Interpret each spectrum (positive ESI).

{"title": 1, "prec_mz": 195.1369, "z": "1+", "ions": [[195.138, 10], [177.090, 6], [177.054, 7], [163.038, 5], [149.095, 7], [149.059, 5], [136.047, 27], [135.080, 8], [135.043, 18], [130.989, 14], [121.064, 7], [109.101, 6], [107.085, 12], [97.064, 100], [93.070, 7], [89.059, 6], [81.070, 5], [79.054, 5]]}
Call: Likely formula C12H18O2 ([M+H]+, ion C12H19O2+). tR 267 s.
Peak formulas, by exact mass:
- 79.054 = C6H7+
- 81.070 = C6H9+
- 93.070 = C7H9+
- 97.064 = C6H9O+ (loss of C6H10O)
- 107.085 = C8H11+ (loss of C4H8O2)
- 109.101 = C8H13+ (loss of C4H6O2)
- 121.064 = C8H9O+ (loss of C4H10O)
- 135.080 = C9H11O+ (loss of C3H8O)
- 149.095 = C10H13O+ (loss of C2H6O)
- 195.138 = precursor

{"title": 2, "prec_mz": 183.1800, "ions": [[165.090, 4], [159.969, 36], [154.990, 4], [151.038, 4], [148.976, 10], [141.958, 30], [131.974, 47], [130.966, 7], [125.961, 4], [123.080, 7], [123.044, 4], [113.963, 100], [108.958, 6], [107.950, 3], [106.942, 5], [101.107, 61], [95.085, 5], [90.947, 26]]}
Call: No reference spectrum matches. No formula scored well. tR 259 s.

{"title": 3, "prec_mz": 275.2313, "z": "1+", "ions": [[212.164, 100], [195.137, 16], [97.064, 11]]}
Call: Tentative composition C14H31N2O3+. tR 267 s.
Peak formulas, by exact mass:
- 97.064 = C6H9O+
- 212.164 = C12H22NO2+ (loss of C2H9NO)

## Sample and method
Source given for the study: environmental samples
Mass spectrometer: Q Exactive
Preparation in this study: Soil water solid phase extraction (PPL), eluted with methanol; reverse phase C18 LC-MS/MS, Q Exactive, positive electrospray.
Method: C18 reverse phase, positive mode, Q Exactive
Material: soil dissolved organic matter
Extract: solid phase extraction (PPL), methanol
Setting: Amazon rain-forest soil
Title: Soil DOM
